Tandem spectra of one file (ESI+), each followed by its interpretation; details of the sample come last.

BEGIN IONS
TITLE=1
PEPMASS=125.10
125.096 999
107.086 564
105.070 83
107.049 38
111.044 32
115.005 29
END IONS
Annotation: No annotation. Observed at 1.3 min.

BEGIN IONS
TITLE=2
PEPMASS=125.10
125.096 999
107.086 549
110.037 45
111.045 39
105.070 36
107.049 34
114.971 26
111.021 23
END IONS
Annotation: Unassigned. Observed at 1.2 min.

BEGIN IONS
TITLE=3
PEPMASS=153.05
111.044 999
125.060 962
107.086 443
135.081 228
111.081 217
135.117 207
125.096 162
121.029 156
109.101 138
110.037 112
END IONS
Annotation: Not annotated. Observed at 1.2 min.

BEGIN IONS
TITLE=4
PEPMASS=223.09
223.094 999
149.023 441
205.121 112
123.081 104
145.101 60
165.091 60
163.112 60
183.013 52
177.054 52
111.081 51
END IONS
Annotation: By mass alone: 163.112 C11H15O+, 145.101 C11H13+, 123.081 C8H11O+, 111.081 C7H11O+. Observed at 1.2 min.

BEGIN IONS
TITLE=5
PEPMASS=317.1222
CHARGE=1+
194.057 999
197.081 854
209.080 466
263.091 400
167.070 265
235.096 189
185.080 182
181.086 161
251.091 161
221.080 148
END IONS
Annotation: No annotation. Observed at 1.3 min.

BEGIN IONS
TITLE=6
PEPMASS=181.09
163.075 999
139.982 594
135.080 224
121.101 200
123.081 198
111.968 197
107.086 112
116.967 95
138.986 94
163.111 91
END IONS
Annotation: No annotation. Observed at 1.2 min.

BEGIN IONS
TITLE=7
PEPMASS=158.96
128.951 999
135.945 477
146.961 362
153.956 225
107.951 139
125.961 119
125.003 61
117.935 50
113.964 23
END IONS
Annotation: Likely inorganic or metal-containing ion. Observed at 1.2 min.

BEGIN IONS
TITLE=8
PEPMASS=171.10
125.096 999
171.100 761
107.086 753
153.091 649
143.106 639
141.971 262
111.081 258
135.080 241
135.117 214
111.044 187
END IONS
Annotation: By mass alone: 143.106 C8H15O2+, 125.096 C8H13O+, 111.044 C6H7O2+, 107.086 C8H11+. Observed at 1.2 min.

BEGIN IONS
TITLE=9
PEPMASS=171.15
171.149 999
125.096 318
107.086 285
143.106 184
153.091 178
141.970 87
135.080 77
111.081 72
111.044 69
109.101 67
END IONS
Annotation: By mass alone: 125.096 C8H13O+, 111.081 C7H11O+, 109.101 C8H13+. Observed at 1.2 min.

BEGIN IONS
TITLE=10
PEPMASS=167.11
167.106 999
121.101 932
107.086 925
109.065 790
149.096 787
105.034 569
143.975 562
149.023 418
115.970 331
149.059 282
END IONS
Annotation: No confident match or formula. Observed at 1.2 min.

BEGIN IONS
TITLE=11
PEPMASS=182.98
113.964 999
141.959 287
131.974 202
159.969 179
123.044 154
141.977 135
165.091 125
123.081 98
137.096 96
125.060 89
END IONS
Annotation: Not annotated. Observed at 1.2 min.

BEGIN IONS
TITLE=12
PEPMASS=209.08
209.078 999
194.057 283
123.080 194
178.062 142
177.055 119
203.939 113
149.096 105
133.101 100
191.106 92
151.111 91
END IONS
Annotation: By mass alone: 149.096 C10H13O+, 133.101 C10H13+, 123.080 C8H11O+. Observed at 1.2 min.

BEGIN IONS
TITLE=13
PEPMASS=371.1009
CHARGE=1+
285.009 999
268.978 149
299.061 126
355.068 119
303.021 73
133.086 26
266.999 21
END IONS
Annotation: Likely siloxane background ion. Observed at 1.2 min.

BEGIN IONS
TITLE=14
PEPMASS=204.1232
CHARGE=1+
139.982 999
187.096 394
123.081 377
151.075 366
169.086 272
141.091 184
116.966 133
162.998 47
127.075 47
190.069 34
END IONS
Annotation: By mass alone: 141.091 C8H13O2+. Observed at 1.2 min.

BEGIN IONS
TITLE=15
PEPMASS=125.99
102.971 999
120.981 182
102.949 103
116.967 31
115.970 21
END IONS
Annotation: Likely inorganic or metal-containing ion. Observed at 1.2 min.

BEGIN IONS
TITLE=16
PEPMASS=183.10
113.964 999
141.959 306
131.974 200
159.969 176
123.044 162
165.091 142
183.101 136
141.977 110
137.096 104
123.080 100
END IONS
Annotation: By mass alone: 137.096 C9H13O+, 123.080 C8H11O+, 123.044 C7H7O2+. Observed at 1.2 min.

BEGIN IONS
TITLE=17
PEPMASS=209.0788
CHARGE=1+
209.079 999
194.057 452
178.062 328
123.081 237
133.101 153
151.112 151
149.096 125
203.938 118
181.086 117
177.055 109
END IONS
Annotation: By mass alone: 149.096 C10H13O+, 133.101 C10H13+, 123.081 C8H11O+. Observed at 1.3 min.

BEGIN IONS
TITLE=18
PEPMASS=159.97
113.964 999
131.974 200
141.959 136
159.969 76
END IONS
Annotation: Likely inorganic or metal-containing ion. Observed at 1.2 min.

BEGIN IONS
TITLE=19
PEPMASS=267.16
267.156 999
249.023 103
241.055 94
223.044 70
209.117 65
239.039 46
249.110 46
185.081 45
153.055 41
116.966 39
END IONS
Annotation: By mass alone: 153.055 C8H9O3+. Observed at 1.2 min.

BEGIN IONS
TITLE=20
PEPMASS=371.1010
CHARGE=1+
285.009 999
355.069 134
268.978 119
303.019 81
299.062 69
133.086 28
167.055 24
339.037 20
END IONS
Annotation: Likely siloxane background ion. Observed at 1.3 min.

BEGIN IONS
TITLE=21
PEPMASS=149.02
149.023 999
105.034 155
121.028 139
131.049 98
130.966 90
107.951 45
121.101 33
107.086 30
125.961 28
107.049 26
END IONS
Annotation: No confident match or formula. Observed at 1.2 min.

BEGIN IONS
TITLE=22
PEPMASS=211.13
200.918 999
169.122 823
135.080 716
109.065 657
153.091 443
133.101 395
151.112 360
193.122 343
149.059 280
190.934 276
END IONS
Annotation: By mass alone: 169.122 C10H17O2+, 135.080 C9H11O+. Observed at 1.2 min.

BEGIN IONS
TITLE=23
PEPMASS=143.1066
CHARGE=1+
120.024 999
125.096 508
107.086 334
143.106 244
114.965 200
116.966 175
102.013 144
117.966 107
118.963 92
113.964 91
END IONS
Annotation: By mass alone: 125.096 C8H13O+. Observed at 1.2 min.

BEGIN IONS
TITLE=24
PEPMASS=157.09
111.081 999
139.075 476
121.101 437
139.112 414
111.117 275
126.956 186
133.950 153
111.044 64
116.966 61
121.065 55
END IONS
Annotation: Not annotated. Observed at 1.2 min.

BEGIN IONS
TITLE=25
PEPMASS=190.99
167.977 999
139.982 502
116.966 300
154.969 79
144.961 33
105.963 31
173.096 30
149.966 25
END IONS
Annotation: Likely inorganic or metal-containing ion. Observed at 1.1 min.

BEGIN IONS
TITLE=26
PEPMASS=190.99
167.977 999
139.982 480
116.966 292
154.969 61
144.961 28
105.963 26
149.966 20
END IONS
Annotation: Likely inorganic or metal-containing ion. Observed at 1.3 min.

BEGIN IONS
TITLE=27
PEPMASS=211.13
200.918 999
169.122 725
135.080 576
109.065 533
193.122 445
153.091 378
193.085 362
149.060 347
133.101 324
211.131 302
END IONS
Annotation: By mass alone: 169.122 C10H17O2+, 153.091 C9H13O2+, 135.080 C9H11O+. Observed at 1.1 min.

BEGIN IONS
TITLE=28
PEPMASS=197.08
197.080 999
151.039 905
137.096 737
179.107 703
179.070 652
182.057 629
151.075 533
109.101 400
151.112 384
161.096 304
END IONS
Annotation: By mass alone: 137.096 C9H13O+, 109.101 C8H13+. Observed at 1.3 min.

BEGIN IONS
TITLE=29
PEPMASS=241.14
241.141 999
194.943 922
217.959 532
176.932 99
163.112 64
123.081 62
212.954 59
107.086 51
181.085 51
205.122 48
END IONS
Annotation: No confident match or formula. Observed at 1.2 min.

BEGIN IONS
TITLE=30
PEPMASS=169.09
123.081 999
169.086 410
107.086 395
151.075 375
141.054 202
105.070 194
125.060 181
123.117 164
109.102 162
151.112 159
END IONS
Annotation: No confident match or formula. Observed at 1.2 min.

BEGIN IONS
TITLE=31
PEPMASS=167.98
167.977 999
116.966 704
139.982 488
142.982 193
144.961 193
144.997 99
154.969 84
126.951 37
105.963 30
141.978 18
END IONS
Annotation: Likely inorganic or metal-containing ion. Observed at 1.2 min.

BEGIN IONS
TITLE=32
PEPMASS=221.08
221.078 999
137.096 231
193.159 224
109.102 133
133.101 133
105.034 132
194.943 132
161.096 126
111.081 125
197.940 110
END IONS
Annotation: By mass alone: 137.096 C9H13O+, 133.101 C10H13+, 111.081 C7H11O+, 109.102 C8H13+. Observed at 1.2 min.

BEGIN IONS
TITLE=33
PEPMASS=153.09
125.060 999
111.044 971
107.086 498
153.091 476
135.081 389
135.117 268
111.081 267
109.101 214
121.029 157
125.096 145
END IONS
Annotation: By mass alone: 135.081 C9H11O+, 125.096 C8H13O+, 125.060 C7H9O2+, 111.081 C7H11O+, 111.044 C6H7O2+, 109.101 C8H13+, 107.086 C8H11+. Observed at 1.1 min.

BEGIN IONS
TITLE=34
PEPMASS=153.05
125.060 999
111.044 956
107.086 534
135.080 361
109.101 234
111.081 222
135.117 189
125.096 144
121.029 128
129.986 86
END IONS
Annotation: Not annotated. Observed at 1.1 min.

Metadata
Listed for the study as a whole: Homo sapiens, Felis catus
MS platform: qExactive
Preparation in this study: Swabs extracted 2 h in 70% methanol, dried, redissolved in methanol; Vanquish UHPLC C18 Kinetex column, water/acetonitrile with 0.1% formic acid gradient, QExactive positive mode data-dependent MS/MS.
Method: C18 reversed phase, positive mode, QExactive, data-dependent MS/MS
Extract: 70% methanol swab extract
Title: Fermentation Festival Samples GNPS
